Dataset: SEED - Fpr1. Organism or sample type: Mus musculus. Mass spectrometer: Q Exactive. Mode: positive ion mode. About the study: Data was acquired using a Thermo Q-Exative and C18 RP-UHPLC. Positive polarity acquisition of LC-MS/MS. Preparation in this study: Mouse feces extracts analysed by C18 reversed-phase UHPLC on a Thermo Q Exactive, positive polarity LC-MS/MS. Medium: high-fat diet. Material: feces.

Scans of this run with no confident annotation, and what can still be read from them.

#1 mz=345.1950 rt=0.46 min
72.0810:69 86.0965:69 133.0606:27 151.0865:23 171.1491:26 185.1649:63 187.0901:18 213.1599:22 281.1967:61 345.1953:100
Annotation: Tentative formulas, best first: C15H29N4O3S+ (96% of fragment height). If right, neutral C15H28N4O3S, [M+H]+. Under C15H29N4O3S+: fragment formulas: 281.1967 C14H25N4O2+, 213.1599 C11H21N2O2+, 187.0901 C8H15N2OS+, 185.1649 C10H21N2O+, 171.1491 C9H19N2O+, 151.0865 C8H11N2O+, 133.0606 C4H9N2O3+, 86.0965 C5H12N+, 72.0810 C4H10N+.

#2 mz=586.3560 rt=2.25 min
72.0810:100[C4H10N+] 129.1021:10[C6H13N2O+] 161.0917:17[C6H13N2O3+] 171.1491:40[C9H19N2O+] 183.1123:11[C9H15N2O2+] 199.1440:17[C10H19N2O2+] 228.1344:37[C10H18N3O3+] 299.2066:10[C12H25N7O2+•] 327.2021:49 398.2348:9[C13H32N7O7+ (C13H16O lost)]
Annotation: Tentative composition C26H48N7O8+. Confidence 0.71.

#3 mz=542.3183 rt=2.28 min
70.0653:100[C4H8N+] 86.0965:28[C5H12N+] 139.1019:6 141.1023:59[C7H13N2O+] 148.0602:6[C5H10NO4+] 169.0971:69[C8H13N2O2+] 219.0975:24[C8H15N2O5+] 316.1498:90[C13H22N3O6+] 371.4006:6 425.2330:7
Annotation: Tentative composition C25H44N5O8+. Confidence 0.80.

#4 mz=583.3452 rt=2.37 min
70.0654:100[C4H8N+] 158.1314:6 169.1334:88[C9H17N2O+] 173.0929:10[C7H13N2O3+] 197.1284:57[C10H17N2O2+] 215.1388:64[C10H19N2O3+] 268.1648:35[C13H22N3O3+] 351.2023:16 369.2118:50
Annotation: Tentative composition C27H47N6O8+. This ion alone may not settle the call. Confidence 0.57.

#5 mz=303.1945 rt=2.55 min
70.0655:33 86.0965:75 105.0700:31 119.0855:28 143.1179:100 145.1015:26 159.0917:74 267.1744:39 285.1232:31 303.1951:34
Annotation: Neutral losses: 2 H2O to 267.1744. Low-mass fragments fit 145.1015 C11H13+, 143.1179 C7H15N2O+, 119.0855 C9H11+, 105.0700 C8H9+, 86.0965 C5H12N+, 70.0655 C4H8N+.

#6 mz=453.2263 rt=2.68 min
70.0654:33[C4H8N+] 85.0287:44[C4H5O2+] 86.0965:25[C5H12N+] 120.0808:64[C8H10N+] 126.0217:43[C2H8NO3S+] 139.1116:30[C9H15O+] 203.1280:37[C10H19O4+] 292.1197:15 328.2123:46[C17H30NO5+ (C2H7NO3S lost)] 453.2255:100[C19H37N2O8S+ precursor]
Annotation: Likely formula C19H36N2O8S ([M+H]+, ion C19H37N2O8S+). Confidence 0.84.
Possible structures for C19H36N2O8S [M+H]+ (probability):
  C[N+](C)(C)CC(CC(=O)[O-])OC(=O)CCCCCCCCC(=O)NCCS(=O)(=O)O (in silico): 0.22
  something else: 0.78

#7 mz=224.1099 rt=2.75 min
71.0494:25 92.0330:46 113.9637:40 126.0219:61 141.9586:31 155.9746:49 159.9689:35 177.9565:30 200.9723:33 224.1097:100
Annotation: Low-mass fragments fit 71.0494 C4H7O+.

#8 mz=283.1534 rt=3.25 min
81.0700:10[C6H9+] 89.0599:7[C4H9O2+ (C11H14O3 lost)] 107.0490:18[C7H7O+ (C8H16O4 lost)] 177.0901:16[C11H13O2+ (C4H10O3 lost)] 189.1272:17[C13H17O+ (C2H6O4 lost)] 191.1070:10[C12H15O2+ (C3H8O3 lost)] 206.0798:9 219.1383:85[C14H19O2+ (CH2O2 + H2O lost)] 261.0419:100 283.1568:8[C15H23O5+ precursor]
Annotation: Tentative composition C15H23O5+. Confidence 0.71.
Possible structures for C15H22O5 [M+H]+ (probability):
  artemisinin, CC1CCC2C(C)C(=O)OC3OC4(C)CCC1C32OO4: 0.09
  3,4-dimethyl-5-carboxypropyl-2-furanpentanoic acid, Cc1c(CCCCC(=O)O)oc(CCCC(=O)O)c1C: 0.03
  something else: 0.88

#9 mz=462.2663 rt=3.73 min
126.0219:100[C2H8NO3S+] 199.1479:21[C15H19+] 208.0638:28[C7H14NO4S+] 209.1325:28[C16H17+] 213.1637:18[C16H21+] 227.1433:25[C16H19O+] 319.2416:34[C24H31+ (C2H9NO4S lost)] 337.2520:59[C24H33O+ (C2H7NO3S lost)] 338.2555:32 462.2669:51[C26H40NO4S+ precursor]
Annotation: Tentative composition C26H40NO4S+. May be an in-source fragment. Confidence 0.64.

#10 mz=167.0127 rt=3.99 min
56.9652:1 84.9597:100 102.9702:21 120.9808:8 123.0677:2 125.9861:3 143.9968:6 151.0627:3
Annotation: Likely inorganic or metal-containing ion. Confidence 0.80.

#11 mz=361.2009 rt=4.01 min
91.0541:9[C7H7+] 107.0854:6[C8H11+] 119.0860:5[C9H11+] 145.1012:10[C11H13+] 157.1008:5[C12H13+] 161.0962:5[C11H13O+] 163.1116:6[C11H15O+ (C10H14O4 lost)] 173.0969:21[C12H13O+ (C9H16O4 lost)] 343.1917:6[C21H27O4+ (H2O lost)] 361.2010:100[C21H29O5+ precursor]
Annotation: Likely formula C21H28O5 ([M+H]+, ion C21H29O5+). Confidence 0.82.
Possible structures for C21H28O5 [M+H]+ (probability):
  CC12OCC3OC4=C5CC=C6CC(O)C(O)CC6(C)C5CCC4(CO1)C32: 0.10
  Cortisone, CC12CCC(=O)C=C1CCC1C2C(=O)CC2(C)C1CCC2(O)C(=O)CO: 0.04
  something else: 0.86

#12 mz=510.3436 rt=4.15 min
56.0500:5[C3H6N+] 74.0604:30[C3H8NO+] 102.0550:28[C4H8NO2+] 109.1010:4 120.0655:100[C4H10NO3+] 148.0038:5 213.1637:4[C16H21+] 337.2518:6 456.3102:6[C28H42NO4+ (3 H2O lost)] 474.3183:9
Annotation: [M+H]+ of C28H47NO7; a weak lead is Thr-CA, CC(O)C(NC(=O)CCC(C)C1CCC2C3C(O)CC4CC(O)CCC4(C)C3CC(O)C12C)C(=O)O or something close to it. Likely class: Steroids and steroid derivatives. Confidence 0.59.

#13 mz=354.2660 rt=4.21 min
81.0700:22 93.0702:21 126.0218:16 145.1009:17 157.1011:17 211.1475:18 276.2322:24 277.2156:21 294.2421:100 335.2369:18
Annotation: Low-mass fragments fit 145.1009 C11H13+, 93.0702 C7H9+, 81.0700 C6H9+.

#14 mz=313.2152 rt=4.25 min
107.0851:28[C8H11+] 133.1013:27[C10H13+ (C11H16O2 lost)] 145.1012:27[C11H13+ (C10H16O2 lost)] 159.1168:37[C12H15+ (C9H14O2 lost)] 161.1328:29[C12H17+ (C9H12O2 lost)] 248.8999:28 253.1947:41[C19H25+ (C2H4O2 lost)] 267.2094:55 295.2058:39[C21H27O+ (H2O lost)] 313.2153:100[C21H29O2+ precursor]
Annotation: Composition C21H29O2+; not identified further. Confidence 0.99.

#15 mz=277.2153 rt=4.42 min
67.0545:22[C5H7+] 79.0543:29[C6H7+ (C12H22O2 lost)] 81.0700:34[C6H9+ (C12H20O2 lost)] 93.0698:45[C7H9+ (C11H20O2 lost)] 95.0858:21[C7H11+ (C11H18O2 lost)] 107.0853:31[C8H11+ (C10H18O2 lost)] 121.1009:31[C9H13+ (C9H16O2 lost)] 135.1165:29[C10H15+ (C8H14O2 lost)] 249.1300:55 277.2155:100[C18H29O2+ precursor]
Annotation: Composition C18H29O2+; not identified further. Confidence 1.00.

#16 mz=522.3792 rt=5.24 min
86.0966:67[C5H12N+] 95.0855:22[C7H11+] 132.1020:100[C6H14NO2+] 140.0682:62 161.1326:22[C12H17+] 201.1636:22[C15H21+] 209.1319:32[C16H17+] 319.2426:35 337.2526:67 468.3476:79[C30H46NO3+ (3 H2O lost)]
Annotation: Likely Leucocholic acid, CC(C)CC(NC(=O)CCC(C)C1CCC2C3C(O)CC4CC(O)CCC4(C)C3CC(O)C12C)C(=O)O or a close isomer (C30H51NO6, [M+H]+). Likely class: Steroids and steroid derivatives. Confidence 0.87.

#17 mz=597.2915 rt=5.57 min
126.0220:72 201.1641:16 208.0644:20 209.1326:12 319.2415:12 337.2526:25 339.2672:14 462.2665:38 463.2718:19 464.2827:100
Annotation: No annotation.

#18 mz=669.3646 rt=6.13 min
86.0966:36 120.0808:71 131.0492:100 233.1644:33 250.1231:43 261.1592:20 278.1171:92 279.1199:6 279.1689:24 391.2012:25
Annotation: Low-mass fragments fit 120.0808 C8H10N+, 86.0966 C5H12N+.

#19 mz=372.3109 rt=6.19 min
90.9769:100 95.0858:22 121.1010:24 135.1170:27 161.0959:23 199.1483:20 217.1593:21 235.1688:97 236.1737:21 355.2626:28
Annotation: Tentative composition C21H42NO4+. This scan alone may not settle the call.

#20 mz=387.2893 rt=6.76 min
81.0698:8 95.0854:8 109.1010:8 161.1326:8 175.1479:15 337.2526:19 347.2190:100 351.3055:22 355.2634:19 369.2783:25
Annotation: Tentative composition C25H39O3+. Much of the strong signal is not assigned to this ion.

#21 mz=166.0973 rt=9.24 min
80.9480:5 83.0604:5[C4H7N2+ (C4H5NO lost)] 87.0441:11 107.0604:10[C6H7N2+ (C2H5NO lost)] 124.0869:100[C6H10N3+ (C2H2O lost)] 125.0710:10[C6H9N2O+ (C2H3N lost)] 125.0821:8 125.0904:4 148.0869:13[C8H10N3+ (H2O lost)] 166.0973:33[C8H12N3O+ precursor]
Annotation: Composition C8H12N3O+; not identified further. This scan alone may not settle the call. Confidence 0.98.
